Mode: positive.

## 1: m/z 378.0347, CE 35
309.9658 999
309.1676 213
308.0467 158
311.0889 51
Likely inorganic or metal-containing ion. A better scan would help confirm this. Estimated probability 0.78. It comes off at 23.3 min.

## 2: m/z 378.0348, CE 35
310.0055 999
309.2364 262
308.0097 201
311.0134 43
Likely inorganic or metal-containing ion. A better scan would help confirm this. Estimated probability 0.78. It comes off at 23.3 min.

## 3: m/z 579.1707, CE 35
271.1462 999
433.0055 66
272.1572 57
Tentative composition C27H31O14+. A better scan would help confirm this. Estimated probability 0.88. It comes off at 23.3 min.
Assigned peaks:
m/z 271.1462 C21H19+
Ranked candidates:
Rhoifolin, CC1OC(OC2C(Oc3cc(O)c4c(=O)cc(-c5ccc(O)cc5)oc4c3)OC(CO)C(O)C2O)C(O)C(O)C1O as [M+H]+, p=21%
pelargonidin-3-O-rutinoside, CC1OC(OCC2OC(Oc3cc4c(O)cc(O)cc4[o+]c3-c3ccc(O)cc3)C(O)C(O)C2O)C(O)C(O)C1O as [M]+, p=4%
other, p=75%

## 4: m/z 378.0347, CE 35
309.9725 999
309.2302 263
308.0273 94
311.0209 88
Likely inorganic or metal-containing ion. A better scan would help confirm this. Estimated probability 0.78. It comes off at 23.4 min.

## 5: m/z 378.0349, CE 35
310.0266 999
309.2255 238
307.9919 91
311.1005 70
Likely inorganic or metal-containing ion. A better scan would help confirm this. Estimated probability 0.78. It comes off at 23.4 min.

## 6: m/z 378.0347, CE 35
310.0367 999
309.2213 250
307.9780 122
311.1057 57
Likely inorganic or metal-containing ion. A better scan would help confirm this. Estimated probability 0.78. It comes off at 23.5 min.

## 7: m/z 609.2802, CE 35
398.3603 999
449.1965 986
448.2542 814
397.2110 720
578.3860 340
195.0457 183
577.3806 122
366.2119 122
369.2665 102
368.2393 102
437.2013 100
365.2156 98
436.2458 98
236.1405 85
Tentative composition C33H41N2O9+. Estimated probability 0.52. It comes off at 23.5 min.
Assigned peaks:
m/z 195.0457 C13H7O2+
m/z 365.2156 C17H33O8+
m/z 366.2119 C16H32NO8+
m/z 368.2393 C27H30N+
m/z 397.2110 C23H29N2O4+
m/z 449.1965 C27H29O6+

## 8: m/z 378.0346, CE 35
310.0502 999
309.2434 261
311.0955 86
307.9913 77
Likely inorganic or metal-containing ion. A better scan would help confirm this. Estimated probability 0.78. It comes off at 23.5 min.

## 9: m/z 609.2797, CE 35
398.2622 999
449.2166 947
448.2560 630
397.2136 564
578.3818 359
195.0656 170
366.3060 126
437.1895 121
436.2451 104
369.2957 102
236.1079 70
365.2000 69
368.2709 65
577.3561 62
Tentative composition C33H41N2O9+. It comes off at 23.5 min.

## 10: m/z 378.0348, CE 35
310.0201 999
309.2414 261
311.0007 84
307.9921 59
Likely inorganic or metal-containing ion. A better scan would help confirm this. Estimated probability 0.78. It comes off at 23.5 min.

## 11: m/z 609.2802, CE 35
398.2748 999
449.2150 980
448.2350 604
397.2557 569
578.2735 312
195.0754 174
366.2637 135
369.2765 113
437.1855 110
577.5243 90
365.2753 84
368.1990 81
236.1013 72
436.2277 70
Tentative composition C33H41N2O9+. A better scan would help confirm this. It comes off at 23.5 min.

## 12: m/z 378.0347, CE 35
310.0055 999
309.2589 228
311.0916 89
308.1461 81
Likely inorganic or metal-containing ion. A better scan would help confirm this. Estimated probability 0.78. It comes off at 23.6 min.

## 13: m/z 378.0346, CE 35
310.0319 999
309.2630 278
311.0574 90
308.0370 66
Likely inorganic or metal-containing ion. A better scan would help confirm this. Estimated probability 0.78. It comes off at 23.6 min.

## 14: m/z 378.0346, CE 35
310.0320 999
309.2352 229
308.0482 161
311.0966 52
Likely inorganic or metal-containing ion. A better scan would help confirm this. Estimated probability 0.78. It comes off at 23.6 min.

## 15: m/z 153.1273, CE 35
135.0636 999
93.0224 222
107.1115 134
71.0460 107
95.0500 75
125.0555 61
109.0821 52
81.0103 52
Tentative composition C10H17O+. Some main peaks are unassigned, so the spectrum may be mixed. It comes off at 23.6 min.

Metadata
Listed for the study as a whole: Jatropha curcas, blank sample
Mass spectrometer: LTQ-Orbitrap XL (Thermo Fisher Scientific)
This injection: isolate: KDRI2022_SE15_JC0002; dev stage: stage 2; organism: Jatropha curcas; tissue: fruit
Study: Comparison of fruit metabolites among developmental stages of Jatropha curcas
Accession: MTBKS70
